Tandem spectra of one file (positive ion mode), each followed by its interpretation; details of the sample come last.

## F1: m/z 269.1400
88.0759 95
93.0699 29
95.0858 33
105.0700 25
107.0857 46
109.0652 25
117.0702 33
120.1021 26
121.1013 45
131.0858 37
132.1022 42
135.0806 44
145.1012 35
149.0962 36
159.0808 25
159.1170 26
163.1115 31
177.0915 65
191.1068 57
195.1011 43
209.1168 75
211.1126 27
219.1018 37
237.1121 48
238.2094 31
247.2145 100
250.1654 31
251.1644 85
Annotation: Low-mass fragments fit 159.1170 C12H15+, 149.0962 C10H13O+, 145.1012 C11H13+, 135.0806 C9H11O+, 131.0858 C10H11+, 121.1013 C9H13+, 117.0702 C9H9+, 109.0652 C7H9O+, 107.0857 C8H11+, 105.0700 C8H9+, 95.0858 C7H11+, 93.0699 C7H9+, 88.0759 C4H10NO+. No formula scored well. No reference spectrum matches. Elutes at 460 s.

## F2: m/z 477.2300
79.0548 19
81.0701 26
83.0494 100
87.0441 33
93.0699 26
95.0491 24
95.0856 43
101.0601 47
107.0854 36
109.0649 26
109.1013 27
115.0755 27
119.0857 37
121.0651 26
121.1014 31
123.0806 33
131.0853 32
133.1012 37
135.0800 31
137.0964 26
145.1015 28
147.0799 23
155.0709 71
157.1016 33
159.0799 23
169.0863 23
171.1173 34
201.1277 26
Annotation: Low-mass fragments fit 171.1173 C13H15+, 157.1016 C12H13+, 155.0709 C8H11O3+, 145.1015 C11H13+, 137.0964 C9H13O+, 133.1012 C10H13+, 131.0853 C10H11+, 123.0806 C8H11O+, 121.1014 C9H13+, 121.0651 C8H9O+, 119.0857 C9H11+, 115.0755 C6H11O2+, 109.1013 C8H13+, 109.0649 C7H9O+, 107.0854 C8H11+, 101.0601 C5H9O2+, 95.0856 C7H11+, 95.0491 C6H7O+, 93.0699 C7H9+, 87.0441 C4H7O2+, 83.0494 C5H7O+, 81.0701 C6H9+, 79.0548 C6H7+. Tentative formulas, best first: C29H33O6+ (score 0.14, explains 100%). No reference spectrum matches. Elutes at 550 s.

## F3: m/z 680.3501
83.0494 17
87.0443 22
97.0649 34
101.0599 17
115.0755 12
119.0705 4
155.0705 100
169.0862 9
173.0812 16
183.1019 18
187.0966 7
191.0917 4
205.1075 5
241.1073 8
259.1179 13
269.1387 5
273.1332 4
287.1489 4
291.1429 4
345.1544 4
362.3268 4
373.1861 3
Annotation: Tentative formulas, best first: C31H54NO15+ (score 0.72, explains 100%). Top candidate: [M+NH4]+ of C31H50O15. Assuming C31H54NO15+: fragments: 362.3268 C20H44NO4+, 345.1544 C16H25O8+, 287.1489 C14H23O6+, 273.1332 C13H21O6+, 269.1387 C14H21O5+, 259.1179 C12H19O6+, 241.1073 C12H17O5+, 205.1075 C9H17O5+, 187.0966 C9H15O4+, 183.1019 C10H15O3+, 173.0812 C8H13O4+, 169.0862 C9H13O3+, 155.0705 C8H11O3+, 119.0705 C5H11O3+, 115.0755 C6H11O2+, 101.0599 C5H9O2+, 97.0649 C6H9O+, 87.0443 C4H7O2+, 83.0494 C5H7O+. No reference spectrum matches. Elutes at 603 s.

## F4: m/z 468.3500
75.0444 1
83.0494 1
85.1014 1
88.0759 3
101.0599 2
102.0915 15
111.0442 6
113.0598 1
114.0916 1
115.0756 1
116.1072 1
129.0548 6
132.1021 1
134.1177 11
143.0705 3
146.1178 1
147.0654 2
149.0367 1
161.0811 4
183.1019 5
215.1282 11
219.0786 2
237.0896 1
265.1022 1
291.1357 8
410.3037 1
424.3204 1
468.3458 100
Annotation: Low-mass fragments fit 146.1178 C7H16NO2+, 143.0705 C7H11O3+, 134.1177 C6H16NO2+, 132.1021 C6H14NO2+, 129.0548 C6H9O3+, 116.1072 C6H14NO+, 115.0756 C6H11O2+, 114.0916 C6H12NO+, 113.0598 C6H9O2+, 111.0442 C6H7O2+, 102.0915 C5H12NO+, 101.0599 C5H9O2+, 88.0759 C4H10NO+, 85.1014 C6H13+, 83.0494 C5H7O+, 75.0444 C3H7O2+. No formula scored well. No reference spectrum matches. Elutes at 615 s.

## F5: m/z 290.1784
79.0545 3
81.0703 3
83.0858 13 C6H11+
86.0602 24 C4H8NO+
93.0701 7 C7H9+
95.0856 4 C7H11+
97.0650 5 C6H9O+
103.0212 3
107.0856 7 C8H11+
120.0479 27 C4H10NOS+
135.1169 10 C10H15+
153.1276 100 C10H17O+
209.1177 4
242.2482 9
272.1685 9 C14H26NO2S+ (loss of H2O)
272.2359 5
Annotation: Ion C14H28NO3S+, likely [M+H]+ of C14H27NO3S; structure open. Confidence 0.71. Elutes at 531 s.
Structure candidates for C14H27NO3S [M+H]+, most likely first: S-(2-acetamidoethyl) 3-hydroxydecanethioate, CCCCCCCC(O)CC(=O)SCCNC(C)=O, p=32%; S-(2-acetamidoethyl) 5-hydroxy-4,6-dimethyloctanethioate, CCC(C)C(O)C(C)CCC(=O)SCCNC(C)=O, p=4%; none of these, p=64%

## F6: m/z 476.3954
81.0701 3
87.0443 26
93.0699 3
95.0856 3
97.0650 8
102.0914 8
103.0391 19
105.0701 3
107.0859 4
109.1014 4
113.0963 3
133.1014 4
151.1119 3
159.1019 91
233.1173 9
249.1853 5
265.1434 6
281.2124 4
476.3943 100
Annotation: Tentative formulas, best first: C26H54NO6+ (score 0.72, explains 92%). Assuming C26H54NO6+: fragments: 249.1853 C16H25O2+, 159.1019 C8H15O3+, 133.1014 C10H13+, 109.1014 C8H13+, 107.0859 C8H11+, 103.0391 C4H7O3+, 97.0650 C6H9O+, 87.0443 C4H7O2+. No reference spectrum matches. Elutes at 614 s.

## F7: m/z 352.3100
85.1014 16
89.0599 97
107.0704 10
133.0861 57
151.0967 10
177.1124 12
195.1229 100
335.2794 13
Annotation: Low-mass fragments fit 133.0861 C6H13O3+, 107.0704 C4H11O3+, 89.0599 C4H9O2+, 85.1014 C6H13+. Possible markers: 133.0861 (polyethylene glycol unit), 89.0599 (polyethylene glycol unit). No formula scored well. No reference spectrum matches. Elutes at 620 s.

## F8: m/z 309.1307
101.0598 28 C5H9O2+
105.0700 15 C8H9+
107.0855 14 C8H11+
111.0442 32 C6H7O2+
119.0858 15 C9H11+
129.0547 37 C6H9O3+
133.1014 18 C10H13+
145.1015 15 C11H13+
147.0656 22 C6H11O4+
157.1012 20 C12H13+
161.0963 16 C11H13O+
171.1173 17 C13H15+
175.1122 16 C12H15O+
185.0965 18 C13H13O+
189.0915 17 C12H13O2+
199.1120 17
203.1065 15 C13H15O2+
217.0867 13 C13H13O3+ (loss of CH9NaO3)
217.1225 26 C14H17O2+ (loss of H5NaO4)
231.1384 24
235.1306 14 C12H20NaO3+ (loss of C2H2O3)
245.1173 19
249.1111 16 C12H18NaO4+ (loss of C2H4O2)
249.1480 21
259.1332 22
277.1436 35
291.1592 17
309.1311 100 C14H22NaO6+ (precursor)
Annotation: Ion C14H22NaO6+, likely [M+Na]+ of C14H22O6; structure open. A better scan would help confirm this. Confidence 0.75. Elutes at 520 s.

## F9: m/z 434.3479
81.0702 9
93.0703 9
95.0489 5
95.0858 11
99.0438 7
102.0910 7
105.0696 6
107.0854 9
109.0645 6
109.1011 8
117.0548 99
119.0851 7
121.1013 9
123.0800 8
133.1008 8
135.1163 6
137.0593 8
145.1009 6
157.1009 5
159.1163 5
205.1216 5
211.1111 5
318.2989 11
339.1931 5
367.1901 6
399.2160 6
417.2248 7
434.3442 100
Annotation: Tentative formulas, best first: C23H48NO6+ (score 0.79, explains 83%). Assuming C23H48NO6+: main product ions: 159.1163 C12H15+, 157.1009 C12H13+, 145.1009 C11H13+, 137.0593 C8H9O2+, 135.1163 C10H15+, 133.1008 C10H13+, 123.0800 C8H11O+, 121.1013 C9H13+, 119.0851 C9H11+, 117.0548 C5H9O3+, 109.1011 C8H13+, 109.0645 C7H9O+, 107.0854 C8H11+, 105.0696 C8H9+, 99.0438 C5H7O2+, 95.0858 C7H11+, 95.0489 C6H7O+, 93.0703 C7H9+, 81.0702 C6H9+. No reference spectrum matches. Elutes at 573 s.

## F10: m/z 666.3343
81.0702 4
83.0494 38 C5H7O+
84.0810 15
87.0443 20 C4H7O2+
101.0599 18 C5H9O2+
115.0755 7 C6H11O2+
119.0705 6 C5H11O3+
123.1169 4 C9H15+
130.0865 56
155.0705 100 C8H11O3+
169.0863 22 C9H13O3+
173.0812 15 C8H13O4+
187.0969 7 C9H15O4+
191.0916 4
205.1071 5 C9H17O5+
241.1074 9 C12H17O5+
255.1229 5 C13H19O5+
259.1180 15 C12H19O6+
273.1336 5 C13H21O6+
291.1435 3
345.1549 5 C16H25O8+
359.1706 4 C17H27O8+
362.3261 3
447.3483 3
634.4323 9
Annotation: Composition C30H52NO15+; not identified further. A better scan would help confirm this. Confidence 0.96. Elutes at 592 s.

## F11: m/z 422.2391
83.0494 49 C5H7O+
87.0442 89 C4H7O2+
97.0650 100 C6H9O+
101.0599 96 C5H9O2+
105.0547 17 C4H9O3+
115.0755 53 C6H11O2+
119.0705 39 C5H11O3+
129.0911 66 C7H13O2+
147.1019 6 C7H15O3+
148.1122 5
155.0705 75 C8H11O3+
169.0864 14 C9H13O3+
173.0813 39 C8H13O4+
183.1020 38 C10H15O3+
187.0968 19 C9H15O4+
191.0918 11 C8H15O5+
201.1122 20 C10H17O4+
205.1071 19 C9H17O5+
215.1278 25 C11H19O4+
233.1390 22 C11H21O5+
259.1176 5 C12H19O6+
269.1365 5
287.1490 10 C14H23O6+
319.1765 11 C15H27O7+
327.1590 5
355.1544 4
373.1635 6
387.2228 7
Annotation: Ion C19H36NO9+, likely [M+NH4]+ of C19H32O9; structure open. A better scan would help confirm this. Confidence 0.85. Elutes at 543 s.

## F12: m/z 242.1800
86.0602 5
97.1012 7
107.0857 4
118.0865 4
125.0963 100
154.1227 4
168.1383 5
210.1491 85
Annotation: No formula scored well. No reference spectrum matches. Elutes at 524 s.

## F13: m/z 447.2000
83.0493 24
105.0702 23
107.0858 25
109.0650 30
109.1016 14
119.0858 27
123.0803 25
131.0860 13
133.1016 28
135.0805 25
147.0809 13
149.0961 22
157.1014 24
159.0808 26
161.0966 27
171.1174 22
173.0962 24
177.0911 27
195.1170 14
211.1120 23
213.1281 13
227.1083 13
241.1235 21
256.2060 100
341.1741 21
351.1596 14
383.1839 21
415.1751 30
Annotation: Losses from the precursor: CH4O to 415.1751, CH2O2 + H2O to 383.1839. Low-mass fragments fit 171.1174 C13H15+, 157.1014 C12H13+, 135.0805 C9H11O+, 133.1016 C10H13+, 131.0860 C10H11+, 119.0858 C9H11+, 109.1016 C8H13+, 109.0650 C7H9O+, 107.0858 C8H11+, 105.0702 C8H9+, 83.0493 C5H7O+. No formula scored well. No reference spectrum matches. Elutes at 467 s.

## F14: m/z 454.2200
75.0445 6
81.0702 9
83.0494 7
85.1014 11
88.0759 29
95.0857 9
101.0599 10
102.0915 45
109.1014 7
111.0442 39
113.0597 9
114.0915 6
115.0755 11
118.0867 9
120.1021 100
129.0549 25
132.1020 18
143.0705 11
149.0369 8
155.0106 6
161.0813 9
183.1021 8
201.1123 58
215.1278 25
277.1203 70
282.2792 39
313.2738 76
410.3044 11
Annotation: Low-mass fragments fit 161.0813 C7H13O4+, 143.0705 C7H11O3+, 132.1020 C6H14NO2+, 129.0549 C6H9O3+, 120.1021 C5H14NO2+, 118.0867 C5H12NO2+, 115.0755 C6H11O2+, 114.0915 C6H12NO+, 113.0597 C6H9O2+, 111.0442 C6H7O2+, 109.1014 C8H13+, 102.0915 C5H12NO+, 101.0599 C5H9O2+, 95.0857 C7H11+, 88.0759 C4H10NO+, 85.1014 C6H13+, 83.0494 C5H7O+, 81.0702 C6H9+, 75.0445 C3H7O2+. No formula scored well. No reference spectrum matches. Elutes at 609 s.

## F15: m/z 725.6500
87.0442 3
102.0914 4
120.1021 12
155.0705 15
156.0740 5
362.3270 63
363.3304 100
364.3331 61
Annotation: The ion at 363.3304 would be the monomer if this is a proton-bound dimer. Low-mass fragments fit 155.0705 C8H11O3+, 120.1021 C5H14NO2+. No formula scored well. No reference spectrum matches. Elutes at 561 s.

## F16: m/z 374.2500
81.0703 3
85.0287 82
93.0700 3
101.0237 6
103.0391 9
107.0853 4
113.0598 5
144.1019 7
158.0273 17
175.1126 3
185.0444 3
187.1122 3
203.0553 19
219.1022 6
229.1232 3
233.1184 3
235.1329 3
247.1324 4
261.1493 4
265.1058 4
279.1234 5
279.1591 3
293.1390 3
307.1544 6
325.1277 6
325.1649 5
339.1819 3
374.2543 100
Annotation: Low-mass fragments fit 113.0598 C6H9O2+, 103.0391 C4H7O3+, 101.0237 C4H5O3+, 85.0287 C4H5O2+. No formula scored well. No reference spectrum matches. Elutes at 470 s.

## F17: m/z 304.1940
79.0544 4
81.0701 5 C6H9+
83.0495 3
83.0857 13 C6H11+
86.0602 57 C4H8NO+
91.0543 5 C7H7+
93.0701 9 C7H9+
95.0857 7 C7H11+
97.0649 6 C6H9O+
103.0216 3
107.0857 9 C8H11+
109.1012 6 C8H13+
120.0479 28 C4H10NOS+
121.1018 4
135.1171 15 C10H15+
136.1125 3
143.0885 4 C8H15S+
153.1276 100 C10H17O+
195.1385 4 C12H19O2+
223.1329 14
230.1594 4
231.1596 10
245.1569 7 C13H25O2S+ (loss of C2H5NO)
255.1595 8
272.1678 14 C14H26NO2S+ (loss of CH4O)
286.1862 3
286.2523 10
Annotation: Tentative composition C15H30NO3S+. Confidence 0.54. Elutes at 592 s.

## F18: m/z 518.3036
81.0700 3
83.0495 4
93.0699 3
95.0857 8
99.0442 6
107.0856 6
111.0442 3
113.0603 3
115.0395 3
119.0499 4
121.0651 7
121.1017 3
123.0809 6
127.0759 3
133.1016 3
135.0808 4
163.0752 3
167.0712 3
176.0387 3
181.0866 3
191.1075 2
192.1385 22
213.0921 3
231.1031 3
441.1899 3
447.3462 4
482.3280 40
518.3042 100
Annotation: Losses from the precursor: HCl to 482.3280. Low-mass fragments fit 167.0712 C9H11O3+, 135.0808 C9H11O+, 133.1016 C10H13+, 127.0759 C7H11O2+, 123.0809 C8H11O+, 121.1017 C9H13+, 121.0651 C8H9O+, 115.0395 C5H7O3+, 113.0603 C6H9O2+, 111.0442 C6H7O2+, 107.0856 C8H11+, 99.0442 C5H7O2+, 95.0857 C7H11+, 93.0699 C7H9+, 83.0495 C5H7O+, 81.0700 C6H9+. No formula scored well. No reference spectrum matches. Elutes at 467 s.

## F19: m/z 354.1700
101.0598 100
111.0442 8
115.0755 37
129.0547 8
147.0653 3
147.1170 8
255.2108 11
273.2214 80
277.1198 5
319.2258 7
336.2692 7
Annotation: Low-mass fragments fit 147.1170 C11H15+, 129.0547 C6H9O3+, 115.0755 C6H11O2+, 111.0442 C6H7O2+, 101.0598 C5H9O2+. No formula scored well. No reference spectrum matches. Elutes at 585 s.

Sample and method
Source given for the study: environmental samples
Acquired on: Q Exactive
Setting: coral reef, Moorea
Extract: solid-phase extraction (PPL)
Material: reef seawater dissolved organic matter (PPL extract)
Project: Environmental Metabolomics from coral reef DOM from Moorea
